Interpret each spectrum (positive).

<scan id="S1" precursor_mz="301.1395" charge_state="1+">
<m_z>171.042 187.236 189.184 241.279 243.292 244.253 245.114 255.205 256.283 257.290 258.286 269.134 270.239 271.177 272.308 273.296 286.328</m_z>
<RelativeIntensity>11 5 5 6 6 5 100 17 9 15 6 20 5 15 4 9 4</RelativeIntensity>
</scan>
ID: C16H22NaO4+; most likely C16H22O4 as [M+Na]+. No structure assigned. Another ion of the same compound would help confirm this. Confidence 0.71. It comes off at 720 s.
Peak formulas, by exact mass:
  171.042 = C9H8NaO2+
  245.114 = C13H18NaO3+ loss of C3H4O

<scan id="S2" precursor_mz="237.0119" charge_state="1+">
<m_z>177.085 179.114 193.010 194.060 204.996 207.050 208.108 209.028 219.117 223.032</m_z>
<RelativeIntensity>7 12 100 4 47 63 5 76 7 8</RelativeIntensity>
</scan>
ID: Reads as inorganic or metal-containing ion. This scan alone may not settle the call. Confidence 0.69. It comes off at 720 s.

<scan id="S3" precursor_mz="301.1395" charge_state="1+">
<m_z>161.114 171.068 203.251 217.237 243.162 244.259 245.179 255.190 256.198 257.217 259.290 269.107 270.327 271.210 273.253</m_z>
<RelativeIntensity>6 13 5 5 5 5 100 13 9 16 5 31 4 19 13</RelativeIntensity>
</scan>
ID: Composition C16H22NaO4+; not identified further. Another ion of the same compound would help confirm this. Much of the strong signal is not assigned to this ion. It comes off at 721 s.

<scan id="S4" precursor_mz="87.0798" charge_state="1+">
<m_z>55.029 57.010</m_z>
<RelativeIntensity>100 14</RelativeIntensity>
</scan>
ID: Composition C5H11O+; not identified further. This scan alone may not settle the call. Much of the strong signal is not assigned to this ion. It comes off at 721 s.

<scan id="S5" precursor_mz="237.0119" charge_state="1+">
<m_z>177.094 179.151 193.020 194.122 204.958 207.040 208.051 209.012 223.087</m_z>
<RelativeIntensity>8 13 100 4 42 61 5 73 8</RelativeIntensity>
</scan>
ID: Reads as inorganic or metal-containing ion. This scan alone may not settle the call. Confidence 0.78. It comes off at 721 s.

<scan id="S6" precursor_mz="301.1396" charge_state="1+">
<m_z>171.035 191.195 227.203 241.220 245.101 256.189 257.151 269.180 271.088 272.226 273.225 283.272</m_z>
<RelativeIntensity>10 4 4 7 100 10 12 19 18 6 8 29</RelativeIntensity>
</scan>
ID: Best ion formula, uncertain: C16H22NaO4+. Another ion of the same compound would help confirm this. Much of the strong signal is not assigned to this ion. It comes off at 722 s.

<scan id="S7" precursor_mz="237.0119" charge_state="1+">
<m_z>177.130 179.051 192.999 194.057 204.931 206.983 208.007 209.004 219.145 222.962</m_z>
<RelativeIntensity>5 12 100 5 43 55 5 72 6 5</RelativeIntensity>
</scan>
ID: Reads as inorganic or metal-containing ion. This scan alone may not settle the call. Confidence 0.78. It comes off at 722 s.

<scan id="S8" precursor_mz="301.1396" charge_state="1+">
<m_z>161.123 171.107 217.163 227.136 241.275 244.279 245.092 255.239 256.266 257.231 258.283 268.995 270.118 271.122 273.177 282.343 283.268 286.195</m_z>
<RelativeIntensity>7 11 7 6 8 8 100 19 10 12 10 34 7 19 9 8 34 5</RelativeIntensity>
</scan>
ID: Best ion formula, uncertain: C16H22NaO4+. Another ion of the same compound would help confirm this. Much of the strong signal is not assigned to this ion. It comes off at 723 s.

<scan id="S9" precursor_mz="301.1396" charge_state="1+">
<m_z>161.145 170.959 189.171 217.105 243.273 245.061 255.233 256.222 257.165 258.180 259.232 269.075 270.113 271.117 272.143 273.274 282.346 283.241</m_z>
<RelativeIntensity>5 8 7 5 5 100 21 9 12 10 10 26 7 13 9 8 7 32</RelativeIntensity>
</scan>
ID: Best ion formula, uncertain: C16H22NaO4+. Another ion of the same compound would help confirm this. Much of the strong signal is not assigned to this ion. It comes off at 724 s.

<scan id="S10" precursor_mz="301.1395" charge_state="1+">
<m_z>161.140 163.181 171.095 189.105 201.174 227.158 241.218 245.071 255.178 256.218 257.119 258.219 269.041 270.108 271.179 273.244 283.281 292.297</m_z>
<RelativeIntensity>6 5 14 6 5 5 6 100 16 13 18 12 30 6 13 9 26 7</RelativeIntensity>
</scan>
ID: Best ion formula, uncertain: C16H22NaO4+. Another ion of the same compound would help confirm this. Much of the strong signal is not assigned to this ion. It comes off at 725 s.

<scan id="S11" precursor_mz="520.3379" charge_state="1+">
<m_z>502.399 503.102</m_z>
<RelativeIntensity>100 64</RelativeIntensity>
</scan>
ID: Best ion formula, uncertain: C26H51NO7P+. This scan alone may not settle the call. Much of the strong signal is not assigned to this ion. It comes off at 728 s.

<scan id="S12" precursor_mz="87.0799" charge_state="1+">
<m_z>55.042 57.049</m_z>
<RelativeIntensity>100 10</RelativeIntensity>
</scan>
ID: Composition C5H11O+; not identified further. This scan alone may not settle the call. Much of the strong signal is not assigned to this ion. It comes off at 730 s.

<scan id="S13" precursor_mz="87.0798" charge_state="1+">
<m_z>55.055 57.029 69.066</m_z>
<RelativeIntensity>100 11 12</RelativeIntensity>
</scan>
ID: C5H11O+; most likely C5H10O as [M+H]+. No structure assigned. Confidence 0.75. It comes off at 731 s.
Peak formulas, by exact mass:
  55.055 = C4H7+ loss of CH4O
Possible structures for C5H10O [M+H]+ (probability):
  Isovaleraldehyde, CC(C)CC=O, p=25%
  3-Pentanone, CCC(=O)CC, p=18%
  2-methylbutanal, CCC(C)C=O, p=10%
  none of these, p=47%

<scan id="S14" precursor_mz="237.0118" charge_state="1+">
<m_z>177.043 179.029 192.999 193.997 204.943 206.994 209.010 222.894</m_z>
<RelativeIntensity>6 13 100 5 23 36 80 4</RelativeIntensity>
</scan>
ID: Reads as inorganic or metal-containing ion. This scan alone may not settle the call. Confidence 0.77. It comes off at 757 s.

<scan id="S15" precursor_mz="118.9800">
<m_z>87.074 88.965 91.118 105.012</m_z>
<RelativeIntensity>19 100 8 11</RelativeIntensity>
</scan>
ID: Reads as inorganic or metal-containing ion. This scan alone may not settle the call. Confidence 0.78. It comes off at 758 s.

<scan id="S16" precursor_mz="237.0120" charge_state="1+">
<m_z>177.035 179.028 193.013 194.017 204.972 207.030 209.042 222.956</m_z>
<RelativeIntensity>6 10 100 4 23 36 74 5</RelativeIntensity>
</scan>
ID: Reads as inorganic or metal-containing ion. This scan alone may not settle the call. Confidence 0.78. It comes off at 758 s.

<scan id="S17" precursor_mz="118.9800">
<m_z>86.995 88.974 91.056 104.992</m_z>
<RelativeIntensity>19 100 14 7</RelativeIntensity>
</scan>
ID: Reads as inorganic or metal-containing ion. This scan alone may not settle the call. Confidence 0.78. It comes off at 759 s.

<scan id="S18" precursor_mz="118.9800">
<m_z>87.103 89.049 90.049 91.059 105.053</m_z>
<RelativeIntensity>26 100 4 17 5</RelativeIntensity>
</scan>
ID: Reads as inorganic or metal-containing ion. This scan alone may not settle the call. Confidence 0.78. It comes off at 761 s.

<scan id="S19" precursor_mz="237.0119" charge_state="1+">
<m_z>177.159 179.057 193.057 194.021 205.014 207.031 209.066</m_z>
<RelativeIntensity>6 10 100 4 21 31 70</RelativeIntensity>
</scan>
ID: Reads as inorganic or metal-containing ion. This scan alone may not settle the call. Confidence 0.66. It comes off at 761 s.

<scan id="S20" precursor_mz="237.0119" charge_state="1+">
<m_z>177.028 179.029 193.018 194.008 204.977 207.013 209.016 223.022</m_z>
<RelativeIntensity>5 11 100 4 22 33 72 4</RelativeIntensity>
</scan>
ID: Reads as inorganic or metal-containing ion. This scan alone may not settle the call. Confidence 0.69. It comes off at 762 s.

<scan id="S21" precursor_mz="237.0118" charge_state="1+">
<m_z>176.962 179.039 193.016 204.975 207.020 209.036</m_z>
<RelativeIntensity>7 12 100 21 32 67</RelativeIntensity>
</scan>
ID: Reads as inorganic or metal-containing ion. This scan alone may not settle the call. Confidence 0.65. It comes off at 763 s.

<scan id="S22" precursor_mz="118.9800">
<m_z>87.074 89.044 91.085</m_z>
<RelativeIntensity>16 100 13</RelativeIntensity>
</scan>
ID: Reads as inorganic or metal-containing ion. This scan alone may not settle the call. Confidence 0.78. It comes off at 764 s.

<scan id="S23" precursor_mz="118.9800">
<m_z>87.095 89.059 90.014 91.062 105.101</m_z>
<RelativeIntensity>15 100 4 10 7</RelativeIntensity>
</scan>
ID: Reads as inorganic or metal-containing ion. This scan alone may not settle the call. Confidence 0.78. It comes off at 768 s.

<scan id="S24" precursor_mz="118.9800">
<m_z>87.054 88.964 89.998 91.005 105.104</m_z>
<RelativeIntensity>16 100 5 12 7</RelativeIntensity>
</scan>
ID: Reads as inorganic or metal-containing ion. This scan alone may not settle the call. Confidence 0.78. It comes off at 776 s.

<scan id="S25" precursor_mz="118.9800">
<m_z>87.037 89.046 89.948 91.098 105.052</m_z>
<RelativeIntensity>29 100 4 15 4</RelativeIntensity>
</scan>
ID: Reads as inorganic or metal-containing ion. This scan alone may not settle the call. Confidence 0.78. It comes off at 778 s.

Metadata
MS platform: LTQ Orbitrap Velos (Thermo Scientific)
Study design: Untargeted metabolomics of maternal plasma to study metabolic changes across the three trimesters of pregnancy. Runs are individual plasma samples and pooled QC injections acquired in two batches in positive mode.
Run type: pooled QC
Title: MetaboLights MTBLS146 - GNPS Pregnancy-Induced Metabolic Phenotype Variations in Maternal Plasma
